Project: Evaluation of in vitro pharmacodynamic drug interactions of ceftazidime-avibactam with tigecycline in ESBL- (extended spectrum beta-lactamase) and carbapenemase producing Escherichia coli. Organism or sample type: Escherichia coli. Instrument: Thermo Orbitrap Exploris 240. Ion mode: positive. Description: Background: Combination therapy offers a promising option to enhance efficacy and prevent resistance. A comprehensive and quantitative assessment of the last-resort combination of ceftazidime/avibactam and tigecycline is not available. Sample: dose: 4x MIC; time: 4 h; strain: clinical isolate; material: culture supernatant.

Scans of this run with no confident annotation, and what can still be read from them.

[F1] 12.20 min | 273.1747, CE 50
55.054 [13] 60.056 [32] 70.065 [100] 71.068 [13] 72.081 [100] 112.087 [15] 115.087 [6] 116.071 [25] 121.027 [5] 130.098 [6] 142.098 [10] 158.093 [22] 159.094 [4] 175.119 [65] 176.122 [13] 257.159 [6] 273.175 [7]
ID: Likely formula C11H21N5O3 ([M+H]+, ion C11H22N5O3+). Likely class: Carboxylic acids and derivatives. The selected precursor is its M+1 isotope peak. Confidence 0.89.

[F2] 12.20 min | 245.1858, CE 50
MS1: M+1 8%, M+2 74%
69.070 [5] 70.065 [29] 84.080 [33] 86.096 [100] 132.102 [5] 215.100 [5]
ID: Tentatively H-Leu-Ile-OH, CCC(C)C(NC(=O)C(N)CC(C)C)C(=O)O or a related isomer (C12H24N2O3, [M+H]+). Likely class: Carboxylic acids and derivatives. Confidence 0.56.
Annotated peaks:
- 69.070 C5H9+
- 70.065 C4H8N+
- 84.080 C5H10N+
- 86.096 C5H12N+
- 132.102 C6H14NO2+

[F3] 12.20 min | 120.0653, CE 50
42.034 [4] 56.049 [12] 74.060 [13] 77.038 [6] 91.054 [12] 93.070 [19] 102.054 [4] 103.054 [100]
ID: Composition C4H10NO3+; not identified further. The spectrum may be mixed.

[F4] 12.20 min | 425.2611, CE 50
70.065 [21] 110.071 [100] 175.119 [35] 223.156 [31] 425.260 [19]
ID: Likely formula C18H32N8O4 ([M+H]+, ion C18H33N8O4+). Likely class: Polypeptides. Confidence 0.99.
Annotated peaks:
- 70.065 C4H8N+
- 110.071 C5H8N3+
- 175.119 C6H15N4O2+
- 223.156 C11H19N4O+
- 425.260 C18H33N8O4+ (precursor)
Ranked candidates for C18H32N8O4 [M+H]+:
- histidylisoleucylarginine, CCC(C)C(NC(=O)C(N)Cc1cnc[nH]1)C(=O)NC(CCCN=C(N)N)C(=O)O: 9%
- CC(C)CC(NC(=O)C(N)Cc1cnc[nH]1)C(=O)NC(CCCN=C(N)N)C(=O)O: 4%
- something else: 87%

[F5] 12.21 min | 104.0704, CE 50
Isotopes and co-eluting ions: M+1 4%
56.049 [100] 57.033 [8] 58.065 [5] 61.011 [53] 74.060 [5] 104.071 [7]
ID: Likely formula C4H9NO2 ([M+H]+, ion C4H10NO2+). Confidence 0.86.
Annotated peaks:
- 56.049 C3H6N+ loss of CH4O2
- 57.033 C3H5O+ loss of CH5NO
- 58.065 C3H8N+ loss of CH2O2
- 74.060 C3H8NO+ loss of CH2O
- 104.071 C4H10NO2+ (precursor)
Ranked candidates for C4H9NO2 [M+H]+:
- (3-aminooxetan-3-yl)methanol, NC1(CO)COC1: 11%
- something else: 89%

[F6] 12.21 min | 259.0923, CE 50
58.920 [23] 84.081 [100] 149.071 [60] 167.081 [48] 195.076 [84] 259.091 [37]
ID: Tentative composition C10H15N2O6+. Likely class: Carboxylic acids and derivatives. Confidence 0.89.
Annotated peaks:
- 84.081 C5H10N+
- 149.071 C8H9N2O+
- 167.081 C8H11N2O2+ loss of C2H4O4
- 195.076 C9H11N2O3+ loss of CH2O2 + H2O
- 259.091 C10H15N2O6+ (precursor)

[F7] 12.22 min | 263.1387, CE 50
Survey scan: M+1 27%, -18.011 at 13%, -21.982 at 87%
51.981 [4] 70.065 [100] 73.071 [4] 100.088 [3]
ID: Likely formula C14H18N2O3 ([M+H]+, ion C14H19N2O3+). Confidence 0.72.
Annotated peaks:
- 70.065 C4H8N+

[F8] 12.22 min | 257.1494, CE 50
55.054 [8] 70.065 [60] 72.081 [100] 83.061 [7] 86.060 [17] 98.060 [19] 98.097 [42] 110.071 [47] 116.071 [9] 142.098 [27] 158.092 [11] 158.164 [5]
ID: Tentative composition C12H21N2O4+. Confidence 0.69. The spectrum may be mixed.
Annotated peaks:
- 55.054 C4H7+
- 70.065 C4H8N+
- 72.081 C4H10N+
- 83.061 C4H7N2+
- 86.060 C4H8NO+
- 98.060 C5H8NO+
- 98.097 C6H12N+
- 116.071 C5H10NO2+

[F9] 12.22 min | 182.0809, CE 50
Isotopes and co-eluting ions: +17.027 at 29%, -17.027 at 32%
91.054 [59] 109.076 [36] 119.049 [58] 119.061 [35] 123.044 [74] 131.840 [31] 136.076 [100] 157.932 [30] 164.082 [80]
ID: [M+H]+ of C9H11NO3, probably Tyrosine, NC(Cc1ccc(O)cc1)C(=O)O. Likely class: Carboxylic acids and derivatives. Confidence 0.88.
Annotated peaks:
- 91.054 C7H7+ benzyl/tropylium
- 119.049 C8H7O+ loss of CH5NO2
- 123.044 C7H7O2+ loss of C2H5NO
- 136.076 C8H10NO+ tyrosine immonium
Ranked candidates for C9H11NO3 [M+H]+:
- Tyrosine, NC(Cc1ccc(O)cc1)C(=O)O: 88%
- something else: 12%

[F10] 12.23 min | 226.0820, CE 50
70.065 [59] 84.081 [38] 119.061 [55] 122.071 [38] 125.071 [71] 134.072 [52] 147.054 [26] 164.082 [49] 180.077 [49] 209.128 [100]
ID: Likely formula C9H11N3O4 ([M+H]+, ion C9H12N3O4+). Likely class: Carboxylic acids and derivatives. Confidence 0.91.
Annotated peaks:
- 70.065 C4H8N+
- 84.081 C5H10N+
- 119.061 C7H7N2+
- 122.071 C6H8N3+
- 125.071 C6H9N2O+
- 134.072 C7H8N3+ loss of C2H4O4
- 147.054 C8H7N2O+ loss of CH5NO3
- 164.082 C8H10N3O+ loss of CH2O3
- 180.077 C8H10N3O2+ loss of CH2O2
Ranked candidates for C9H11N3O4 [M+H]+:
- 3-[(3S)-3-amino-3-carboxypropyl]pyrazine-2-carboxylic acid, NC(CCc1nccnc1C(=O)O)C(=O)O: 9%
- 2-[5-(2-aminoethyl)-1H-imidazol-2-yl]but-2-enedioic acid, NCCc1cnc(C(=CC(=O)O)C(=O)O)[nH]1: 3%
- something else: 88%

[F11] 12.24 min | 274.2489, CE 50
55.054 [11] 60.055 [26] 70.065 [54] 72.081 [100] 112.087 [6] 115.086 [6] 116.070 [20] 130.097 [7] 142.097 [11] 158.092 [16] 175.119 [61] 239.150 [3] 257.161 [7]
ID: Fragments with one fitting formula: 130.097 C5H12N3O+, 116.070 C5H10NO2+, 115.086 C5H11N2O+, 72.081 C4H10N+, 70.065 C4H8N+, 55.054 C4H7+. No confident formula. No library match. The spectrum may be mixed.

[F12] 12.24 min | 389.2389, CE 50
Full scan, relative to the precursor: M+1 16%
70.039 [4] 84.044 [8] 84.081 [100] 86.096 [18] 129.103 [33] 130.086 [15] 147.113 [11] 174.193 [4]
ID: Tentatively Lys-Ile-Glu, CCC(C)C(NC(=O)C(N)CCCCN)C(=O)NC(CCC(=O)O)C(=O)O or a related isomer (C17H32N4O6, [M+H]+). Likely class: Polypeptides. Confidence 0.51.
Annotated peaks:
- 84.044 C4H6NO+
- 84.081 C5H10N+
- 86.096 C5H12N+
- 129.103 C6H13N2O+
- 130.086 C6H12NO2+
- 147.113 C6H15N2O2+
Ranked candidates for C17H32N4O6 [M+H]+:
- Lys-Ile-Glu, CCC(C)C(NC(=O)C(N)CCCCN)C(=O)NC(CCC(=O)O)C(=O)O: 30%
- Lys-Leu-Glu, CC(C)CC(NC(=O)C(N)CCCCN)C(=O)NC(CCC(=O)O)C(=O)O: 11%
- something else: 59%

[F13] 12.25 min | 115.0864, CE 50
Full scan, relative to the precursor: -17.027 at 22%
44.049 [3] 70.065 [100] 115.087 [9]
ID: Likely formula C5H10N2O ([M+H]+, ion C5H11N2O+). Likely class: Carboxylic acids and derivatives. Confidence 0.84.
Annotated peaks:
- 70.065 C4H8N+ loss of CH3NO
- 115.087 C5H11N2O+ (precursor)
Ranked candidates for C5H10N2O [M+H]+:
- prolinamide, NC(=O)C1CCCN1: 14%
- 3-aminopiperidin-2-one, NC1CCCNC1=O: 3%
- something else: 83%

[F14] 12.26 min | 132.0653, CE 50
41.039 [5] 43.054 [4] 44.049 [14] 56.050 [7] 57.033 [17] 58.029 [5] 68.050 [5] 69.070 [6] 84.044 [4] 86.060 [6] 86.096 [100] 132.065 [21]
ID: Composition C5H10NO3+; not identified further. Much of the strong signal is not assigned to this ion. The spectrum may be mixed.

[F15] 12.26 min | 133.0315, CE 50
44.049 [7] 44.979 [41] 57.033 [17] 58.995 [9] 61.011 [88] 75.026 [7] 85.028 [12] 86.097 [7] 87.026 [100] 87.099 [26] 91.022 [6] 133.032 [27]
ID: Likely formula C5H8O2S ([M+H]+, ion C5H9O2S+). Confidence 0.72. The spectrum may be mixed.
Annotated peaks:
- 44.979 CHS+ loss of C4H8O2
- 57.033 C3H5O+ loss of C2H4OS
- 58.995 C2H3S+ loss of C3H6O2
- 61.011 C2H5S+ loss of C3H4O2
- 75.026 C3H7S+ loss of C2H2O2
- 85.028 C4H5O2+ loss of CH4S
- 87.026 C4H7S+ loss of CH2O2
- 91.022 C3H7OS+ loss of C2H2O
- 133.032 C5H9O2S+ (precursor)
Ranked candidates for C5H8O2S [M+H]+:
- 3-methylsulfanyloxolan-2-one, CSC1CCOC1=O: 19%
- something else: 81%

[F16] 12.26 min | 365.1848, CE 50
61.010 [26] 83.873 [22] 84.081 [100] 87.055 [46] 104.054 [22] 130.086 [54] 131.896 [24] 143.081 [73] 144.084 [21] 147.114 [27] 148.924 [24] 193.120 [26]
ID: Tentatively Ser-Met-Lys, CSCCC(NC(=O)C(N)CO)C(=O)NC(CCCCN)C(=O)O or a related isomer (C14H28N4O5S, [M+H]+). Likely class: Polypeptides. Confidence 0.57.
Annotated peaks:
- 61.010 C2H5S+
- 84.081 C5H10N+
- 87.055 C3H7N2O+
- 104.054 C4H10NS+
- 130.086 C6H12NO2+
- 143.081 C6H11N2O2+
- 193.120 C10H15N3O+•
Ranked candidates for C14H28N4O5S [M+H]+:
- Ser-Met-Lys, CSCCC(NC(=O)C(N)CO)C(=O)NC(CCCCN)C(=O)O: 57%
- something else: 43%

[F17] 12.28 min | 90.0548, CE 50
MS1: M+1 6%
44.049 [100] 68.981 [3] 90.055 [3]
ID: Likely formula C3H7NO2 ([M+H]+, ion C3H8NO2+). Confidence 0.76.
Annotated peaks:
- 44.049 C2H6N+ loss of CH2O2
- 90.055 C3H8NO2+ (precursor)
Ranked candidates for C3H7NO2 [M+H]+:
- Alanine, CC(N)C(=O)O: 34%
- beta-Alanine, NCCC(=O)O: 3%
- Sarcosine, CNCC(=O)O: 3%
- something else: 60%

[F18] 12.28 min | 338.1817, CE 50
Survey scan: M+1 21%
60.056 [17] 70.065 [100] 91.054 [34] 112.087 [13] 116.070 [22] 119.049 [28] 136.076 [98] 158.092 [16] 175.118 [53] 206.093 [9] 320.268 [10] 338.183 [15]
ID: Likely Kyotorphin, N=C(N)NCCCC(NC(=O)C(N)Cc1ccc(O)cc1)C(=O)O or a close isomer (C15H23N5O4, [M+H]+). Likely class: Carboxylic acids and derivatives. Confidence 0.82.
Annotated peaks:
- 70.065 C4H8N+
- 91.054 C7H7+
- 112.087 C5H10N3+
- 116.070 C5H10NO2+
- 119.049 C8H7O+
- 136.076 C8H10NO+
- 158.092 C6H12N3O2+
- 175.118 C6H15N4O2+
- 338.183 C15H24N5O4+ (precursor)
Ranked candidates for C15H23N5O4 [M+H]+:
- Kyotorphin, N=C(N)NCCCC(NC(=O)C(N)Cc1ccc(O)cc1)C(=O)O: 82%
- something else: 18%

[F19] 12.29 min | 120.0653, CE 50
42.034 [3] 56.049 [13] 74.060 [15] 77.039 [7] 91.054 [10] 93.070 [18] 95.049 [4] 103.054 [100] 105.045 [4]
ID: Composition C4H10NO3+; not identified further. The spectrum may be mixed.

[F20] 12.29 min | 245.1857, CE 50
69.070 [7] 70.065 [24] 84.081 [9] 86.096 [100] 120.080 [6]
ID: Tentatively H-Leu-Ile-OH, CCC(C)C(NC(=O)C(N)CC(C)C)C(=O)O or a related isomer (C12H24N2O3, [M+H]+). Likely class: Carboxylic acids and derivatives. Confidence 0.57.
Annotated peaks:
- 69.070 C5H9+
- 70.065 C4H8N+
- 84.081 C5H10N+
- 86.096 C5H12N+
- 120.080 C8H10N+

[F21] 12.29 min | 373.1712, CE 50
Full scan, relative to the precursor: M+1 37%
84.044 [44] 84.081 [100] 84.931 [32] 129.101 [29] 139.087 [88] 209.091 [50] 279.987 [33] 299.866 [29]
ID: Tentative composition C15H25N4O7+. Confidence 0.85.
Annotated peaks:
- 84.044 C4H6NO+
- 84.081 C5H10N+
- 129.101 C6H13N2O+
- 139.087 C7H11N2O+
- 209.091 C10H13N2O3+

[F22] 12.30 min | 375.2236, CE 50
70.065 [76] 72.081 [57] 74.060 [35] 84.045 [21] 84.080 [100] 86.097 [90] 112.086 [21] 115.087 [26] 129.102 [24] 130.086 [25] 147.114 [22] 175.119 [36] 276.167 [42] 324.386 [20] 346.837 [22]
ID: Tentatively glutamylvalyllysine, CC(C)C(NC(=O)C(N)CCC(=O)O)C(=O)NC(CCCCN)C(=O)O or a related isomer (C16H30N4O6, [M+H]+). Likely class: Polypeptides. This scan alone may not settle the call. Confidence 0.54. The spectrum may be mixed.
Annotated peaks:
- 70.065 C4H8N+
- 72.081 C4H10N+
- 74.060 C3H8NO+
- 84.045 C4H6NO+
- 84.080 C5H10N+
- 86.097 C5H12N+
- 112.086 C5H10N3+
- 115.087 C5H11N2O+
- 129.102 C6H13N2O+
- 130.086 C6H12NO2+
- 175.119 C6H15N4O2+
Ranked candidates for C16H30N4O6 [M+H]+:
- glutamylvalyllysine, CC(C)C(NC(=O)C(N)CCC(=O)O)C(=O)NC(CCCCN)C(=O)O: 54%
- something else: 46%

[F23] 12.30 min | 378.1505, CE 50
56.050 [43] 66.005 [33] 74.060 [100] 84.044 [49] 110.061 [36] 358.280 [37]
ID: Likely formula C14H23N3O9 ([M+H]+, ion C14H24N3O9+). This scan alone may not settle the call. Confidence 0.92.
Annotated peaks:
- 56.050 C3H6N+
- 74.060 C3H8NO+
- 84.044 C4H6NO+
- 110.061 C6H8NO+
Ranked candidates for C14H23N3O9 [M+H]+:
- Thr-Glu-Glu, CC(O)C(N)C(=O)NC(CCC(=O)O)C(=O)NC(CCC(=O)O)C(=O)O: 13%
- Glu-Thr-Glu, CC(O)C(NC(=O)C(N)CCC(=O)O)C(=O)NC(CCC(=O)O)C(=O)O: 4%
- something else: 83%

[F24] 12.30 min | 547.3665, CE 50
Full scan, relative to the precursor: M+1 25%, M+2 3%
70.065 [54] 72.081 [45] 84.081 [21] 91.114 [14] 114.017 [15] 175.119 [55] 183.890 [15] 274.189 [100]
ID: Tentative composition C22H47N10O6+. Likely class: Carboxylic acids and derivatives. Confidence 0.84.
Annotated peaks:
- 70.065 C4H8N+
- 72.081 C4H10N+
- 84.081 C5H10N+
- 175.119 C6H15N4O2+

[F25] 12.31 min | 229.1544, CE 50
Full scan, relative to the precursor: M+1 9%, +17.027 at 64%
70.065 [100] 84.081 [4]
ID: Likely formula C11H20N2O3 ([M+H]+, ion C11H21N2O3+). Confidence 0.72.
Annotated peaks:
- 70.065 C4H8N+
- 84.081 C5H10N+
Ranked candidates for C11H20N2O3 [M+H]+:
- Pro-ile, CCC(C)C(NC(=O)C1CCCN1)C(=O)O: 12%
- something else: 88%
